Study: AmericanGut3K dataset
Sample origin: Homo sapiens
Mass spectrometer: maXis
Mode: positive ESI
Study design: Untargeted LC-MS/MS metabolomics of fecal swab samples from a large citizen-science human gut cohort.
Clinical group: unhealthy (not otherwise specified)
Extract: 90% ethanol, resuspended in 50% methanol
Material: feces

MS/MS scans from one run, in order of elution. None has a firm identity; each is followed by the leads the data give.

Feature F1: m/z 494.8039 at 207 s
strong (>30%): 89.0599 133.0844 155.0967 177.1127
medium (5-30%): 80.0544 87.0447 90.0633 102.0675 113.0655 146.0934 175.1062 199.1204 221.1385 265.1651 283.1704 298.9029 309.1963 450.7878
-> By mass alone: 89.0599 C4H9O2+, 87.0447 C4H7O2+. Possible markers: 89.0599 (polyethylene glycol unit).

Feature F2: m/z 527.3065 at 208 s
strong (>30%): 89.0591 [C4H9O2+] 133.0863 [C6H13O3+] 166.0894 177.1118 [C8H17O4+] 188.1044 210.1151
medium (5-30%): 134.0882 144.0797 155.0979 175.0938 199.1302 221.1412 232.1294 243.1555 265.1655 [C12H25O6+] 516.3187 524.2697 525.2783
-> Best ion formula, uncertain: C24H47O12+. This scan alone may not settle the call.

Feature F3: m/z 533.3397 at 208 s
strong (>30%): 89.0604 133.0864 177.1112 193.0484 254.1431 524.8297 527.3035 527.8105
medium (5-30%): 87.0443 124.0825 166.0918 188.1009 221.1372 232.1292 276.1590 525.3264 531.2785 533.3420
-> By mass alone: 133.0864 C6H13O3+, 89.0604 C4H9O2+, 87.0443 C4H7O2+. Possible markers: 133.0864 (polyethylene glycol unit), 89.0604 (polyethylene glycol unit).

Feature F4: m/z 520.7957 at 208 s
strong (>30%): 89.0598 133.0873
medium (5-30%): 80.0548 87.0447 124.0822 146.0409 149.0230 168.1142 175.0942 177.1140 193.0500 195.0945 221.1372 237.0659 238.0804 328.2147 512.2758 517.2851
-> By mass alone: 89.0598 C4H9O2+, 87.0447 C4H7O2+. Possible markers: 89.0598 (polyethylene glycol unit).

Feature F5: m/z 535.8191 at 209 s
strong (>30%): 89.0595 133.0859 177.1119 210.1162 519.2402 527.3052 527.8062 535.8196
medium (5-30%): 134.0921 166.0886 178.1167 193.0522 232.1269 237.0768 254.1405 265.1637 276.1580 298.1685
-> By mass alone: 133.0859 C6H13O3+, 89.0595 C4H9O2+. Possible markers: 133.0859 (polyethylene glycol unit), 89.0595 (polyethylene glycol unit).

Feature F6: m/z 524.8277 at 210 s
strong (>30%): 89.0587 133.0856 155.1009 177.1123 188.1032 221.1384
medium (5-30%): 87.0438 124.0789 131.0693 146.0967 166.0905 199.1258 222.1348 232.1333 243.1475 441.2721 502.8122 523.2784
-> By mass alone: 146.0967 C10H12N+, 89.0587 C4H9O2+, 87.0438 C4H7O2+. Possible markers: 89.0587 (polyethylene glycol unit).

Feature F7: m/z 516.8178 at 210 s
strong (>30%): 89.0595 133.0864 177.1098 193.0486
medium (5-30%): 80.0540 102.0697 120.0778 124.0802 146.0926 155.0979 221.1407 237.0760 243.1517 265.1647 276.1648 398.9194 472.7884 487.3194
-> By mass alone: 133.0864 C6H13O3+, 89.0595 C4H9O2+. Possible markers: 133.0864 (polyethylene glycol unit), 89.0595 (polyethylene glycol unit).

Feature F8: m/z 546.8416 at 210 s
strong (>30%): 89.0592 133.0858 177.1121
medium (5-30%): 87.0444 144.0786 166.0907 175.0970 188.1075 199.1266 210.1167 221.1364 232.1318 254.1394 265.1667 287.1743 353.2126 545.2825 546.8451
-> By mass alone: 89.0592 C4H9O2+, 87.0444 C4H7O2+. Possible markers: 89.0592 (polyethylene glycol unit).

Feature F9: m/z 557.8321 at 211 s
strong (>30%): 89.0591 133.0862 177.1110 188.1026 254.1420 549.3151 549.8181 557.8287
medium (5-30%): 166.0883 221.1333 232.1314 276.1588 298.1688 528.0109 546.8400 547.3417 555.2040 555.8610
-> By mass alone: 133.0862 C6H13O3+, 89.0591 C4H9O2+. Possible markers: 133.0862 (polyethylene glycol unit), 89.0591 (polyethylene glycol unit).

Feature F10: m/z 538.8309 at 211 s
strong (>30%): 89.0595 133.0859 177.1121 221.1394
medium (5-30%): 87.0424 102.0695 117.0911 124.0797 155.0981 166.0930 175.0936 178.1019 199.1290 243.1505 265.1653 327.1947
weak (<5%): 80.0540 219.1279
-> By mass alone: 117.0911 C6H13O2+, 89.0595 C4H9O2+. Possible markers: 89.0595 (polyethylene glycol unit).

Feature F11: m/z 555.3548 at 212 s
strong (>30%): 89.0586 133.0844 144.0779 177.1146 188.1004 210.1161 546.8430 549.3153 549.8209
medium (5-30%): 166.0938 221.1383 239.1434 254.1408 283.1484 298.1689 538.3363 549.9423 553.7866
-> Best ion formula, uncertain: C30H51O9+. This scan alone may not settle the call. Some main peaks are unassigned, so the spectrum may be mixed.

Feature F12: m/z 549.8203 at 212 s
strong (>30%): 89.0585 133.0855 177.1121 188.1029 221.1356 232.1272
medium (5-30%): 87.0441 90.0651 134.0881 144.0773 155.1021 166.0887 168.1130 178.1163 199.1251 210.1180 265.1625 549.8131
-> By mass alone: 89.0585 C4H9O2+, 87.0441 C4H7O2+. Possible markers: 89.0585 (polyethylene glycol unit).

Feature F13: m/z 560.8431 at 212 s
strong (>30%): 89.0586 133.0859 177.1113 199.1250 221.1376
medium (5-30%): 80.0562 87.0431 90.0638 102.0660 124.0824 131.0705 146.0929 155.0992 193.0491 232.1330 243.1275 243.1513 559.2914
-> By mass alone: 133.0859 C6H13O3+, 131.0705 C6H11O3+, 89.0586 C4H9O2+, 87.0431 C4H7O2+. Possible markers: 133.0859 (polyethylene glycol unit), 89.0586 (polyethylene glycol unit).

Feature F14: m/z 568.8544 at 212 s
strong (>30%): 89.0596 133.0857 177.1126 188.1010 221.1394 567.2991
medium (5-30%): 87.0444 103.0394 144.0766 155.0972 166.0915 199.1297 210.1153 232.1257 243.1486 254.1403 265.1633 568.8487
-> By mass alone: 103.0394 C4H7O3+, 89.0596 C4H9O2+, 87.0444 C4H7O2+. Possible markers: 89.0596 (polyethylene glycol unit).

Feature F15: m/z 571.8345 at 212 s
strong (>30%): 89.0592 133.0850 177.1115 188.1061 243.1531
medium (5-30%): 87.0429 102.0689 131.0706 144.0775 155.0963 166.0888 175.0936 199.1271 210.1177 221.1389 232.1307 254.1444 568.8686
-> By mass alone: 131.0706 C6H11O3+, 89.0592 C4H9O2+, 87.0429 C4H7O2+. Possible markers: 89.0592 (polyethylene glycol unit).

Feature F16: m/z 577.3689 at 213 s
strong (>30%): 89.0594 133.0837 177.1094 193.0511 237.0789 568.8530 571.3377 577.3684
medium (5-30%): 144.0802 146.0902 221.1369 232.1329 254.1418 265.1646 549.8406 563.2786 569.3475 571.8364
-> By mass alone: 144.0802 C10H10N+, 89.0594 C4H9O2+. Possible markers: 89.0594 (polyethylene glycol unit).

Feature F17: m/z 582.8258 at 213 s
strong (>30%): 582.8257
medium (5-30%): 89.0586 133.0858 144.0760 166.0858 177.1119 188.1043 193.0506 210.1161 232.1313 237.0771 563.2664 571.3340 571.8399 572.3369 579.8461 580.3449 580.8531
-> By mass alone: 144.0760 C5H10N3O2+, 89.0586 C4H9O2+. Possible markers: 89.0586 (polyethylene glycol unit).

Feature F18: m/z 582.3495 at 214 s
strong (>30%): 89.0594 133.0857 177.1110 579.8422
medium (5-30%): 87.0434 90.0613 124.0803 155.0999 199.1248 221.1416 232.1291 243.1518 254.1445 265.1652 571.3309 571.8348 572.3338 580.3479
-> By mass alone: 89.0594 C4H9O2+, 87.0434 C4H7O2+. Possible markers: 89.0594 (polyethylene glycol unit).

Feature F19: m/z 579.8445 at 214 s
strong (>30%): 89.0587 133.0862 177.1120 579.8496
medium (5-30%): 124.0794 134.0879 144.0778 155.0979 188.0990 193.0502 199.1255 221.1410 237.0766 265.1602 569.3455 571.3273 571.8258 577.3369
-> By mass alone: 133.0862 C6H13O3+, 89.0587 C4H9O2+. Possible markers: 133.0862 (polyethylene glycol unit), 89.0587 (polyethylene glycol unit).

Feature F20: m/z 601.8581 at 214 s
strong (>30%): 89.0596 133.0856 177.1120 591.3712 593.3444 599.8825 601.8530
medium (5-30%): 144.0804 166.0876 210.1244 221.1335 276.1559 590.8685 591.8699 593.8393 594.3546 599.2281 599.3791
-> By mass alone: 144.0804 C10H10N+, 89.0596 C4H9O2+. Possible markers: 89.0596 (polyethylene glycol unit).

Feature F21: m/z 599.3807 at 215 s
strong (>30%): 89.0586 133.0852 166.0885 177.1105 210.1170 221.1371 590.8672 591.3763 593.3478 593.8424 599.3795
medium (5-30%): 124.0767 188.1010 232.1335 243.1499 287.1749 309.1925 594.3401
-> By mass alone: 89.0586 C4H9O2+. Possible markers: 89.0586 (polyethylene glycol unit).

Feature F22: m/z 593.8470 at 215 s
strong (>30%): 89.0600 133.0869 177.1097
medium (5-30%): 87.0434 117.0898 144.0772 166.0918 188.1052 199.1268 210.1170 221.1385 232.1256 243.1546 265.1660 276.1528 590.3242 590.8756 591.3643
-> By mass alone: 89.0600 C4H9O2+, 87.0434 C4H7O2+. Possible markers: 89.0600 (polyethylene glycol unit).

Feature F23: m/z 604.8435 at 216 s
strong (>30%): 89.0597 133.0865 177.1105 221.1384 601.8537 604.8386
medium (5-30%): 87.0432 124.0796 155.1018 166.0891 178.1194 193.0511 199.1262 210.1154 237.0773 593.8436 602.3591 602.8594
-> By mass alone: 133.0865 C6H13O3+, 89.0597 C4H9O2+, 87.0432 C4H7O2+. Possible markers: 133.0865 (polyethylene glycol unit), 89.0597 (polyethylene glycol unit).

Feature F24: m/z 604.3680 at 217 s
strong (>30%): 89.0595 [C4H9O2+] 133.0870 177.1113 [C8H17O4+] 199.1262 221.1378 [C10H21O5+]
medium (5-30%): 80.0540 87.0438 [C4H7O2+] 124.0812 155.0982 168.1109 175.0925 243.1516 265.1640 [C12H25O6+] 283.1732 [C12H27O7+] 309.1917 [C14H29O7+] 593.3435 601.8528 602.3575
-> Best ion formula, uncertain: C30H54NO11+. This scan alone may not settle the call.

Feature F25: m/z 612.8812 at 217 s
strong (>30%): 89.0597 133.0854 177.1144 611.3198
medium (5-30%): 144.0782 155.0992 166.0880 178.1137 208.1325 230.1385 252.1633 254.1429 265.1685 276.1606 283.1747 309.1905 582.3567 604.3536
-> By mass alone: 89.0597 C4H9O2+. Possible markers: 89.0597 (polyethylene glycol unit).
